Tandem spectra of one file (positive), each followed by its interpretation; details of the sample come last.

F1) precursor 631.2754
122.0601:18[C7H8NO+] 140.0704:27[C7H10NO2+] 146.0598:14[C9H8NO+] 172.0391:23[C10H6NO2+] 174.0548:10[C10H8NO2+] 176.0704:7[C10H10NO2+] 204.0653:42[C11H10NO3+] 206.0809:17[C11H12NO3+] 225.1020:7[C14H13N2O+] 227.1175:11[C14H15N2O+] 269.1282:7[C16H17N2O2+] 283.1071:10[C16H15N2O3+] 287.1384:25[C16H19N2O3+] 313.1179:11[C17H17N2O4+] 331.1284:6[C17H19N2O5+] 331.1673:8 345.1438:22[C18H21N2O5+] 358.1541:9 384.1330:10[C20H20N2O6+•] 398.1497:14[C24H20N3O3+] 399.1573:22[C24H21N3O3+•] 400.1648:30 418.1751:10 458.1707:32[C26H24N3O5+] 459.1785:14[C26H25N3O5+•] 490.1961:9 599.2491:100[C33H35N4O7+] 631.2731:26[C34H39N4O8+ (precursor)]
-> [M+H]+ of C34H38N4O8; a weak lead is C=CC1=C(C)C(=Cc2[nH]c(C3c4[nH]c(CC5NC(=O)C(C)=C5CCO)c(C)c4C(=O)C3C(=O)OC)c(CCC(=O)O)c2C)NC1=O or something close to it. Class: Tetrapyrroles and derivatives. Confidence 0.51. CE 27.5.
Ranked candidates for C34H38N4O8 [M+H]+: C=CC1=C(C)C(=Cc2[nH]c(C3c4[nH]c(CC5NC(=O)C(C)=C5CCO)c(C)c4C(=O)C3C(=O)OC)c(CCC(=O)O)c2C)NC1=O, p=0.38; C=CC1=C(C)C(c2[nH]c(C3c4[nH]c(Cc5[nH]c(C=O)c(C)c5CCO)c(C)c4C(=O)C3C(=O)OC)c(CCC(=O)O)c2C)NC1=O, p=0.06; other, p=0.56

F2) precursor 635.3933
69.0705:5[C5H9+] 81.0705:8[C6H9+] 91.0547:18[C7H7+] 93.0703:8[C7H9+] 95.0860:12[C7H11+] 105.0702:10[C8H9+] 107.0858:13[C8H11+] 109.1014:9[C8H13+] 119.0492:34[C8H7O+] 119.0856:12[C9H11+] 121.1013:13[C9H13+] 123.1168:5[C9H15+] 133.1011:12[C10H13+] 135.1167:14[C10H15+] 145.1010:5[C11H13+] 147.0439:100[C9H7O2+] 147.1166:8[C11H15+] 149.1323:10[C11H17+] 161.1324:6[C12H17+] 163.1479:6[C12H19+] 165.0546:8[C9H9O3+] 177.1636:18[C13H21+] 185.1322:5[C14H17+] 189.1635:9[C14H21+] 191.1791:7[C14H23+] 203.1792:24[C15H23+] 407.3304:5[C29H43O+] 453.3358:17[C30H45O3+]
-> [M+H]+ of C39H54O7; a weak lead is 3-O-Coumaroylarjunolic acid, CC1(C)CCC2(C(=O)O)CCC3(C)C(=CCC4C5(C)CC(O)C(OC(=O)C=Cc6ccc(O)cc6)C(C)(CO)C5CCC43C)C2C1 or something close to it. Confidence 0.51. CE 27.5.
Ranked candidates for C39H54O7 [M+H]+: 3-O-trans-p-coumaroyltormentic acid, CC1CCC2(C(=O)O)CCC3(C)C(=CCC4C5(C)CC(O)C(OC(=O)C=Cc6ccc(O)cc6)C(C)(C)C5CCC43C)C2C1(C)O, p=0.17; 3-O-Coumaroylarjunolic acid, CC1(C)CCC2(C(=O)O)CCC3(C)C(=CCC4C5(C)CC(O)C(OC(=O)C=Cc6ccc(O)cc6)C(C)(CO)C5CCC43C)C2C1, p=0.04; CC1(C)CCC2(C(=O)O)CCC3(C)C(=CCC4C5(C)CC(O)C(O)C(C)(COC(=O)C=Cc6ccc(O)cc6)C5CCC43C)C2C1, p=0.04; 3-O-Coumaroylasiatic acid, CC1CCC2(C(=O)O)CCC3(C)C(=CCC4C5(C)CC(O)C(OC(=O)C=Cc6ccc(O)cc6)C(C)(CO)C5CCC43C)C2C1C, p=0.03; other, p=0.72

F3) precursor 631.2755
94.0655:7[C6H8N+] 122.0601:20[C7H8NO+] 140.0704:35[C7H10NO2+] 146.0598:10[C9H8NO+] 172.0392:16[C10H6NO2+] 174.0547:16[C10H8NO2+] 176.0704:7[C10H10NO2+] 204.0654:31[C11H10NO3+] 206.0808:11[C11H12NO3+] 227.1173:11[C14H15N2O+] 269.1281:10[C16H17N2O2+] 283.1078:9[C16H15N2O3+] 287.1385:28[C16H19N2O3+] 313.1174:31 331.1290:12[C17H19N2O5+] 345.1440:17[C18H21N2O5+] 358.1545:7[C22H20N3O2+] 384.1327:10 398.1490:15[C21H22N2O6+•] 399.1575:21[C24H21N3O3+•] 400.1649:29[C24H22N3O3+] 417.1667:7[C21H25N2O7+] 418.1760:9[C24H24N3O4+] 458.1703:32[C26H24N3O5+] 459.1776:16[C23H27N2O8+] 490.1965:8[C27H28N3O6+] 581.2411:7[C33H33N4O6+] 599.2490:100[C33H35N4O7+]
-> [M+H]+ of C34H38N4O8; a weak lead is C=CC1=C(C)C(=Cc2[nH]c(C3c4[nH]c(CC5NC(=O)C(C)=C5CCO)c(C)c4C(=O)C3C(=O)OC)c(CCC(=O)O)c2C)NC1=O or something close to it. Class: Tetrapyrroles and derivatives. Confidence 0.51. CE 27.5.
Ranked candidates for C34H38N4O8 [M+H]+: C=CC1=C(C)C(=Cc2[nH]c(C3c4[nH]c(CC5NC(=O)C(C)=C5CCO)c(C)c4C(=O)C3C(=O)OC)c(CCC(=O)O)c2C)NC1=O, p=0.38; C=CC1=C(C)C(c2[nH]c(C3c4[nH]c(Cc5[nH]c(C=O)c(C)c5CCO)c(C)c4C(=O)C3C(=O)OC)c(CCC(=O)O)c2C)NC1=O, p=0.06; other, p=0.56

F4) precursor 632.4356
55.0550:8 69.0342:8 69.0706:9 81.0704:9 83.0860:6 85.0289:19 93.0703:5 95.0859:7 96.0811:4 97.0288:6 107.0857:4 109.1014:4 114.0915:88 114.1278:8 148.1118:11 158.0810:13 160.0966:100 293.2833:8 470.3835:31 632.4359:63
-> Precursor loses C6H10O5 to 470.3835. Formula candidates: C33H62NO10+ (score 0.64, explains 88%). Under C33H62NO10+: peaks explained: 470.3835 C27H52NO5+, 293.2833 C20H37O+, 160.0966 C7H14NO3+, 158.0810 C7H12NO3+, 109.1014 C8H13+, 107.0857 C8H11+, 97.0288 C5H5O2+, 95.0859 C7H11+, 93.0703 C7H9+, 85.0289 C4H5O2+, 83.0860 C6H11+, 81.0704 C6H9+, 69.0706 C5H9+, 69.0342 C4H5O+, 55.0550 C4H7+. CE 27.5.

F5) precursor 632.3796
133.0885:7 148.1118:100[C10H14N+] 261.1959:5[C16H25N2O+] 289.1905:10[C17H25N2O2+] 344.1964:4[C19H26N3O3+]
-> Likely formula C36H49N5O5 ([M+H]+, ion C36H50N5O5+). Confidence 0.84. CE 27.5.
Ranked candidates for C36H49N5O5 [M+H]+: CCC(C)C1NC(=O)C2C(CCN2C(=O)C(NC(=O)C(Cc2ccccc2)N(C)C)C(C)CC)Oc2ccc(cc2)C=CNC1=O, p=0.44; CC(C)CC1NC(=O)C(NC(=O)C2CCCN2C(=O)C(Cc2ccccc2)N(C)C)C(C(C)C)Oc2ccc(cc2)C=CNC1=O, p=0.11; CCC(C)C1NC(=O)C2C(CCN2C(=O)C(CC(C)C)NC(=O)C(Cc2ccccc2)N(C)C)Oc2cccc(c2)C=CNC1=O (in silico), p=0.03; other, p=0.42

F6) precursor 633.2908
81.0704:10[C6H9+] 93.0703:7[C7H9+] 95.0859:9[C7H11+] 107.0856:9[C8H11+] 135.1166:7[C10H15+] 136.0754:8[C8H10NO+] 137.0959:16[C9H13O+] 148.1118:9[C10H14N+] 164.0703:12[C9H10NO2+] 263.1175:20[C17H15N2O+] 265.1335:16[C17H17N2O+] 279.1122:29 297.1228:21[C17H17N2O3+] 309.1227:43 310.1300:14 337.1176:30 338.1247:13[C16H20NO7+] 339.1332:17 369.1440:56[C20H21N2O5+] 370.1502:12 371.1591:14[C17H25NO8+•] 453.3358:12 460.1862:13[C26H26N3O5+] 471.3462:27 478.1956:11 510.2227:100[C27H32N3O7+] 511.2263:9 601.2647:17[C33H37N4O7+]
-> [M+H]+ of C34H40N4O8; best candidate, uncertain: C=CC1=C(C)C(Cc2[nH]c(C3c4[nH]c(CC5NC(=O)C(C)=C5CCO)c(C)c4C(=O)C3C(=O)OC)c(CCC(=O)O)c2C)NC1=O. Class: Tetrapyrroles and derivatives. Confidence 0.55. CE 27.5.
Ranked candidates for C34H40N4O8 [M+H]+: C=CC1=C(C)C(Cc2[nH]c(C3c4[nH]c(CC5NC(=O)C(C)=C5CCO)c(C)c4C(=O)C3C(=O)OC)c(CCC(=O)O)c2C)NC1=O, p=0.55; other, p=0.45

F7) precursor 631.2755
122.0601:21[C7H8NO+] 140.0704:33[C7H10NO2+] 146.0598:14[C9H8NO+] 172.0390:18[C10H6NO2+] 174.0549:16[C10H8NO2+] 176.0704:7[C10H10NO2+] 204.0654:34[C11H10NO3+] 206.0810:12[C11H12NO3+] 227.1175:13[C14H15N2O+] 269.1278:11[C16H17N2O2+] 283.1072:10[C16H15N2O3+] 285.1231:7[C16H17N2O3+] 287.1385:27[C16H19N2O3+] 297.1227:7 313.1176:32 331.1289:11[C17H19N2O5+] 345.1443:18[C18H21N2O5+] 358.1546:8[C22H20N3O2+] 384.1329:11[C20H20N2O6+•] 398.1496:13[C24H20N3O3+] 399.1577:21[C24H21N3O3+•] 400.1653:29[C24H22N3O3+] 418.1753:9[C24H24N3O4+] 458.1706:32[C26H24N3O5+] 459.1781:16[C23H27N2O8+] 490.1963:8 581.2378:8 599.2493:100[C33H35N4O7+]
-> [M+H]+ of C34H38N4O8; a weak lead is C=CC1=C(C)C(=Cc2[nH]c(C3c4[nH]c(CC5NC(=O)C(C)=C5CCO)c(C)c4C(=O)C3C(=O)OC)c(CCC(=O)O)c2C)NC1=O or something close to it. Class: Tetrapyrroles and derivatives. Confidence 0.51. CE 27.5.
Ranked candidates for C34H38N4O8 [M+H]+: C=CC1=C(C)C(=Cc2[nH]c(C3c4[nH]c(CC5NC(=O)C(C)=C5CCO)c(C)c4C(=O)C3C(=O)OC)c(CCC(=O)O)c2C)NC1=O, p=0.38; C=CC1=C(C)C(c2[nH]c(C3c4[nH]c(Cc5[nH]c(C=O)c(C)c5CCO)c(C)c4C(=O)C3C(=O)OC)c(CCC(=O)O)c2C)NC1=O, p=0.06; other, p=0.56

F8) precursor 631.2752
94.0655:5[C6H8N+] 122.0601:18[C7H8NO+] 140.0704:30[C7H10NO2+] 146.0598:11[C9H8NO+] 172.0392:15[C10H6NO2+] 174.0548:13[C10H8NO2+] 204.0653:31[C11H10NO3+] 206.0810:10[C11H12NO3+] 227.1174:12[C14H15N2O+] 269.1283:9[C16H17N2O2+] 283.1072:8[C16H15N2O3+] 287.1385:28[C16H19N2O3+] 313.1176:28 331.1289:10[C17H19N2O5+] 331.1679:5 345.1441:21[C18H21N2O5+] 358.1542:7 384.1327:9 398.1488:12[C21H22N2O6+•] 399.1573:19[C24H21N3O3+•] 400.1650:27[C24H22N3O3+] 414.1817:5[C25H24N3O3+] 417.1681:6 418.1753:7 458.1703:24[C26H24N3O5+] 459.1771:10[C23H27N2O8+] 599.2491:100[C33H35N4O7+] 600.2525:6
-> [M+H]+ of C34H38N4O8; a weak lead is C=CC1=C(C)C(=Cc2[nH]c(C3c4[nH]c(CC5NC(=O)C(C)=C5CCO)c(C)c4C(=O)C3C(=O)OC)c(CCC(=O)O)c2C)NC1=O or something close to it. Class: Tetrapyrroles and derivatives. Confidence 0.51. CE 27.5.
Ranked candidates for C34H38N4O8 [M+H]+: C=CC1=C(C)C(=Cc2[nH]c(C3c4[nH]c(CC5NC(=O)C(C)=C5CCO)c(C)c4C(=O)C3C(=O)OC)c(CCC(=O)O)c2C)NC1=O, p=0.38; C=CC1=C(C)C(c2[nH]c(C3c4[nH]c(Cc5[nH]c(C=O)c(C)c5CCO)c(C)c4C(=O)C3C(=O)OC)c(CCC(=O)O)c2C)NC1=O, p=0.06; other, p=0.56

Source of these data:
Species named by the depositors: Ziziphus jujuba
Acquired on: Q Exactive
Data set: Reference metabolome of Ziziphus jujuba, several tissues, redundant spectra removed
